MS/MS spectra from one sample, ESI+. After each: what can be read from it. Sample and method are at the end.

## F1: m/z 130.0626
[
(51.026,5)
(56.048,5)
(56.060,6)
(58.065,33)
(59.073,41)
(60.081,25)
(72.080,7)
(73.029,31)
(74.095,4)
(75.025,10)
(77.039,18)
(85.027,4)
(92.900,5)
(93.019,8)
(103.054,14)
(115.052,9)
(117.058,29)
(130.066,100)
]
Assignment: Fragments with one fitting formula: 77.039 C6H5+, 73.029 C3H5O2+, 58.065 C3H8N+, 56.048 C3H6N+. It comes off at 32 s.

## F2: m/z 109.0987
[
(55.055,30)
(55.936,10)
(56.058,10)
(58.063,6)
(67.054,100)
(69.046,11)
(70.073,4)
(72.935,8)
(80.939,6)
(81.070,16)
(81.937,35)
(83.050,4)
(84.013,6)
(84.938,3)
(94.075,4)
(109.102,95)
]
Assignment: Not annotated. It comes off at 77 s.

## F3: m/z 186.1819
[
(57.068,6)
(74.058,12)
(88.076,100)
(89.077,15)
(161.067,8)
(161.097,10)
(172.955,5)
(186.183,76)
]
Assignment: Fragments with one fitting formula: 57.068 C4H9+. It comes off at 85 s.

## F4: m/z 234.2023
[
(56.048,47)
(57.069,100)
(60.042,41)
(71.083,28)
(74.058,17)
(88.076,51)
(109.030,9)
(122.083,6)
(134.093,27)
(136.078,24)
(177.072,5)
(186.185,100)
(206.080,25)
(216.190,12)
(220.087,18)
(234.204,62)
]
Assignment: Losses from the precursor: H2O to 216.190. It comes off at 87 s.

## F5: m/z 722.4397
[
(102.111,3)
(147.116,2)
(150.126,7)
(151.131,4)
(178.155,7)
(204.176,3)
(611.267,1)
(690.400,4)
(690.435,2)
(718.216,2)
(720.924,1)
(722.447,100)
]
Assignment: Tentative composition C39H64NO11+. This scan alone may not settle the call. It comes off at 92 s.

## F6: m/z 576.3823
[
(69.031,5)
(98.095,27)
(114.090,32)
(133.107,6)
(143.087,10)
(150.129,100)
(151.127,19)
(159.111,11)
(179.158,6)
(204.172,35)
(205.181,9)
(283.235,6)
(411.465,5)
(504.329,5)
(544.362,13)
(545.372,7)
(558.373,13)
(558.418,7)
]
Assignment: Losses from the precursor: H2O to 558.373. Fragments with one fitting formula: 98.095 C6H12N+. It comes off at 94 s.

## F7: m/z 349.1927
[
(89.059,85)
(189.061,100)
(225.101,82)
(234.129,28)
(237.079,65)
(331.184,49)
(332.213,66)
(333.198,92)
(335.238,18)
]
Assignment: Losses from the precursor: H2O to 331.184. Fragments with one fitting formula: 89.059 C4H9O2+. Often a marker: 89.059 (polyethylene glycol unit); isomers are possible. Tentative formulas, best first: C19H29N2O2S+ (70% of fragment height). It comes off at 112 s.

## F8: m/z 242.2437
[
(57.070,30) C4H9+
(70.062,10)
(71.084,18)
(82.062,4)
(88.074,100) C4H10NO+
(89.082,5)
(95.047,4)
(95.089,10)
]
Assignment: C15H32NO+; most likely C15H31NO as [M+H]+. No structure assigned. It comes off at 120 s.
Possible structures for C15H31NO [M+H]+ (probability): 0.34 4-undecylmorpholine, CCCCCCCCCCCN1CCOCC1; 0.66 not listed

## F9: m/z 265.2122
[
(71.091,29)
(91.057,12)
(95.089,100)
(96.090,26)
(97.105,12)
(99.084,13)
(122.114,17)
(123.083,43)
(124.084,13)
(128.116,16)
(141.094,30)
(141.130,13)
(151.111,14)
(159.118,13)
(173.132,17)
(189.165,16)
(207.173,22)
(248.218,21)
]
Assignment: No annotation. It comes off at 154 s.

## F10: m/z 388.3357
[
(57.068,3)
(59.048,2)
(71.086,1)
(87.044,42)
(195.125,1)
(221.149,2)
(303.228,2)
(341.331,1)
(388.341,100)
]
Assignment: Fragments with one fitting formula: 87.044 C4H7O2+, 59.048 C3H7O+, 57.068 C4H9+. It comes off at 163 s.

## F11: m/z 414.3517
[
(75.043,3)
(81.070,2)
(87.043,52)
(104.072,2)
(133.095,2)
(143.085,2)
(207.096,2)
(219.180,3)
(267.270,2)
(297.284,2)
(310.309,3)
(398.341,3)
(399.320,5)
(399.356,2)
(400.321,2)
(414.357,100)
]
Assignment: Fragments with one fitting formula: 87.043 C4H7O2+, 75.043 C3H7O2+. It comes off at 169 s.

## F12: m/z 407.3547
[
(82.023,6)
(109.049,4)
(123.068,5)
(152.000,4)
(346.306,100) C21H41NNaO+
(347.310,40)
(348.328,5) C23H42NO+
(392.337,4)
(407.360,40) C23H48N2NaO2+ (precursor)
]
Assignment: Tentative composition C23H48N2NaO2+. Another ion of the same compound would help confirm this. It comes off at 181 s.

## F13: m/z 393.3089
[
(57.072,12)
(69.071,38) C5H9+
(83.085,13) C6H11+
(109.101,13) C8H13+
(111.113,6)
(125.133,11) C9H17+
(199.147,7) C15H19+
(251.170,7)
(253.158,7) C18H21O+
(267.172,11) C19H23O+
(267.213,6) C20H27+
(268.182,100)
(269.182,32)
(291.203,5)
(292.223,7)
(310.218,6)
(335.277,9)
(376.262,7)
]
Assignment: Tentative composition C28H41O+. It comes off at 234 s.

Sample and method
Organism or sample type: Antarctic bacteria
MS platform: Agilent QTOF
Treatment: sodium nitroprusside (SNP)
Medium: ISP4
Dataset: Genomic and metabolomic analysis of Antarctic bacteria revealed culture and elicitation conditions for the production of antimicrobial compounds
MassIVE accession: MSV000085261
